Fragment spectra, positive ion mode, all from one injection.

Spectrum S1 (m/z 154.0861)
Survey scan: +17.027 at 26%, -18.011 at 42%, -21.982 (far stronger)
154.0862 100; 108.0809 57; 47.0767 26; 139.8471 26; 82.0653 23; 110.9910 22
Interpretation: C8H12NO2+; most likely C8H11NO2 as [M+H]+. No structure assigned. Estimated probability 0.72. tR 972 s. CE 50.
Peak formulas, by exact mass: 82.0653 C5H8N+ loss of C3H4O2 | 108.0809 C7H10N+ loss of CH2O2 | 154.0862 C8H12NO2+ (precursor)
Structure candidates for C8H11NO2 [M+H]+, most likely first: 4-prop-2-enyl-2,5-dihydro-1H-pyrrole-2-carboxylic acid, C=CCC1=CC(C(=O)O)NC1 7% | 3-propylidene-Delta1-pyrroline-5-carboxylic acid, CCC=C1C=NC(C(=O)O)C1 5% | 1-azabicyclo[3.2.1]oct-3-ene-8-carboxylic acid, O=C(O)C1C2C=CCN1CC2 4% | other 84%

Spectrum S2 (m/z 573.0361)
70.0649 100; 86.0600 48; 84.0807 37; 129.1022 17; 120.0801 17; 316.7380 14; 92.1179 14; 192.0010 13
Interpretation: Small ions: 129.1022 C6H13N2O+, 86.0600 C4H8NO+, 84.0807 C5H10N+, 70.0649 C4H8N+. Commonly read as 84.0807 (lysine or pipecolate immonium), 70.0649 (proline immonium), though other structures fit. The spectrum may be mixed. tR 972 s. CE 50.

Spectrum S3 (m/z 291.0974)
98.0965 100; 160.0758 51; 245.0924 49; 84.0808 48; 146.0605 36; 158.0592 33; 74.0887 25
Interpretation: Tentative composition C14H15N2O5+. Estimated probability 0.61. tR 972 s. CE 50.
Peak formulas, by exact mass: 84.0808 C5H10N+ | 146.0605 C9H8NO+ | 158.0592 C10H8NO+ | 160.0758 C10H10NO+ | 245.0924 C13H13N2O3+ loss of CH2O2

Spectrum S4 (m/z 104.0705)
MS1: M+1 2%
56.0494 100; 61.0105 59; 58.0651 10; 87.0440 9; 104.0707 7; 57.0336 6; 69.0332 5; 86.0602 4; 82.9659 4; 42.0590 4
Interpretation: C4H10NO2+; most likely C4H9NO2 as [M+H]+. No structure assigned. Estimated probability 0.86. tR 974 s. CE 50.
Peak formulas, by exact mass: 56.0494 C3H6N+ loss of CH4O2 | 57.0336 C3H5O+ loss of CH5NO | 58.0651 C3H8N+ loss of CH2O2 | 69.0332 C4H5O+ loss of H2O + NH3 | 86.0602 C4H8NO+ loss of H2O | 87.0440 C4H7O2+ loss of NH3 | 104.0707 C4H10NO2+ (precursor)
Structure candidates for C4H9NO2 [M+H]+, most likely first: (3-aminooxetan-3-yl)methanol, NC1(CO)COC1 11% | other 89%

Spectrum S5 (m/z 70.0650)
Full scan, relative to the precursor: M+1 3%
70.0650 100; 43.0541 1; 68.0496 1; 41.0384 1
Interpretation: Composition C4H8N+; not identified further. Estimated probability 0.99. tR 975 s. CE 50.
Peak formulas, by exact mass: 41.0384 C3H5+ loss of CH3N | 43.0541 C3H7+ loss of HCN | 70.0650 C4H8N+ (precursor)

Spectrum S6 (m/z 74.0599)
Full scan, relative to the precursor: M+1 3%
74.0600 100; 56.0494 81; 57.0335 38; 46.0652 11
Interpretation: C3H8NO+; most likely C3H7NO as [M+H]+. No structure assigned. Estimated probability 0.89. tR 975 s. CE 50.
Peak formulas, by exact mass: 46.0652 C2H8N+ loss of CO | 56.0494 C3H6N+ loss of H2O | 57.0335 C3H5O+ loss of NH3 | 74.0600 C3H8NO+ (precursor)
Structure candidates for C3H7NO [M+H]+, most likely first: Aminoacetone, CC(=O)CN 39% | Propanamide, CCC(N)=O 9% | 2-aminoprop-2-en-1-ol, C=C(N)CO 3% | other 49%

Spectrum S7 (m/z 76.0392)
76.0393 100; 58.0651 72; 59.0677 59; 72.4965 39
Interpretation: Tentative composition C2H6NO2+. tR 976 s. CE 50.

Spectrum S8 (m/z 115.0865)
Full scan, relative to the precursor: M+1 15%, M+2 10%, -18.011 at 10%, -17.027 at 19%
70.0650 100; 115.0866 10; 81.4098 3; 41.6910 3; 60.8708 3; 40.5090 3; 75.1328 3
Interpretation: Composition C5H11N2O+; not identified further. Class: Carboxylic acids and derivatives. A better scan would help confirm this. Estimated probability 0.98. tR 976 s. CE 50.
Peak formulas, by exact mass: 70.0650 C4H8N+ loss of CH3NO | 115.0866 C5H11N2O+ (precursor)
Structure candidates, most likely first: Ornithine, NCCCC(N)C(=O)O as [M+H-H2O]+ 30% | prolinamide, NC(=O)C1CCCN1 as [M+H]+ 8% | 3-aminopiperidin-2-one, NC1CCCNC1=O as [M+H]+ 4% | other 58%

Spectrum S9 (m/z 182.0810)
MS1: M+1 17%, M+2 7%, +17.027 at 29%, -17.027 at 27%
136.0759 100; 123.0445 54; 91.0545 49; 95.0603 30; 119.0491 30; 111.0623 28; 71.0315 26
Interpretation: [M+H]+ of C9H11NO3, probably Tyrosine, NC(Cc1ccc(O)cc1)C(=O)O. Class: Carboxylic acids and derivatives. Estimated probability 0.88. tR 976 s. CE 50.
Peak formulas, by exact mass: 91.0545 C7H7+ benzyl/tropylium | 119.0491 C8H7O+ loss of CH5NO2 | 123.0445 C7H7O2+ loss of C2H5NO | 136.0759 C8H10NO+ tyrosine immonium
Structure candidates for C9H11NO3 [M+H]+, most likely first: Tyrosine, NC(Cc1ccc(O)cc1)C(=O)O 88% | other 12%

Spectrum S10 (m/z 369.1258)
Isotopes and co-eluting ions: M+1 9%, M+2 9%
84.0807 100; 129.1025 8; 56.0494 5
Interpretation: C12H25N4O5S2+; most likely C12H24N4O5S2 as [M+H]+. No structure assigned. Estimated probability 0.82. tR 976 s. CE 50.
Peak formulas, by exact mass: 56.0494 C3H6N+ | 84.0807 C5H10N+ | 129.1025 C6H13N2O+
Structure candidates for C12H24N4O5S2 [M+H]+, most likely first: NCCCCC(N)C(=O)NC(CSSCC(N)C(=O)O)C(=O)O (in silico) 23% | other 77%

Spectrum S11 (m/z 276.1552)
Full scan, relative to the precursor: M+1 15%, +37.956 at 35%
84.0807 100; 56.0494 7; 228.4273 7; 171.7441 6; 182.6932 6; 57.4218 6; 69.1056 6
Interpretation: C11H22N3O5+; most likely C11H21N3O5 as [M+H]+. No structure assigned. Class: Carboxylic acids and derivatives. A better scan would help confirm this. Estimated probability 0.77. tR 976 s. CE 50.
Peak formulas, by exact mass: 56.0494 C3H6N+ | 84.0807 C5H10N+
Structure candidates for C11H21N3O5 [M+H]+, most likely first: lysylglutamic acid, NCCCCC(N)C(=O)NC(CCC(=O)O)C(=O)O 34% | gamma-Glutamyllysine, NCCCCC(NC(=O)CCC(N)C(=O)O)C(=O)O 10% | other 56%

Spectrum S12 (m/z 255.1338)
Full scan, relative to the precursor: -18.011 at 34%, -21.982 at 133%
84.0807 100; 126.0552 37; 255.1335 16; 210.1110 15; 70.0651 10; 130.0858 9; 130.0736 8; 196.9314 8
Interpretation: C12H19N2O4+; most likely C12H18N2O4 as [M+H]+. No structure assigned. Class: Carboxylic acids and derivatives. Estimated probability 0.71. tR 977 s. CE 50.
Peak formulas, by exact mass: 70.0651 C4H8N+ | 84.0807 C5H10N+ | 126.0552 C6H8NO2+ | 130.0858 C6H12NO2+ | 255.1335 C12H19N2O4+ (precursor)
Structure candidates, most likely first: NC(CCCC[n+]1cc(O)cc(CO)c1)C(=O)O as [M]+ 12% | Pyridosine, Cc1cc(=O)c(O)cn1CCCCC(N)C(=O)O as [M+H]+ 10% | Cc1c(O)c(=O)ccn1CCCCC(N)C(=O)O as [M+H]+ 4% | other 74%

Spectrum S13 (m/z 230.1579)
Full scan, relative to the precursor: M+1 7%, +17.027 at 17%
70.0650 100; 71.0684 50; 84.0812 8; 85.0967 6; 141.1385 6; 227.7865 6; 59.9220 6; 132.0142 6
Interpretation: Composition C11H21N2O3+; not identified further. The selected precursor is its M+1 isotope peak. Estimated probability 0.93. tR 978 s. CE 50.

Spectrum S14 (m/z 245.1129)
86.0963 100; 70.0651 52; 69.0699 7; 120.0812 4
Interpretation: Tentative composition C10H17N2O5+. Class: Carboxylic acids and derivatives. Estimated probability 0.63. The spectrum may be mixed. tR 978 s. CE 50.
Peak formulas, by exact mass: 69.0699 C5H9+ | 70.0651 C4H8N+ | 86.0963 C5H12N+
Structure candidates for C10H16N2O5 [M+H]+, most likely first: Prolylglutamic acid, O=C(O)CCC(NC(=O)C1CCCN1)C(=O)O 13% | Glu-Pro, NC(CCC(=O)O)C(=O)N1CCCC1C(=O)O 3% | other 84%

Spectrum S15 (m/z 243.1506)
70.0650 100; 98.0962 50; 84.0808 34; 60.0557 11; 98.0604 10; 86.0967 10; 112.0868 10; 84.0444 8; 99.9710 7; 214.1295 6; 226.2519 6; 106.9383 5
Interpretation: Small ions: 98.0962 C6H12N+, 98.0604 C5H8NO+, 84.0808 C5H10N+, 84.0444 C4H6NO+, 70.0650 C4H8N+. Commonly read as 84.0808 (lysine or pipecolate immonium), 70.0650 (proline immonium), though other structures fit. tR 979 s. CE 50.

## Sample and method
Acquired on: Thermo Orbitrap Exploris 240
Sample: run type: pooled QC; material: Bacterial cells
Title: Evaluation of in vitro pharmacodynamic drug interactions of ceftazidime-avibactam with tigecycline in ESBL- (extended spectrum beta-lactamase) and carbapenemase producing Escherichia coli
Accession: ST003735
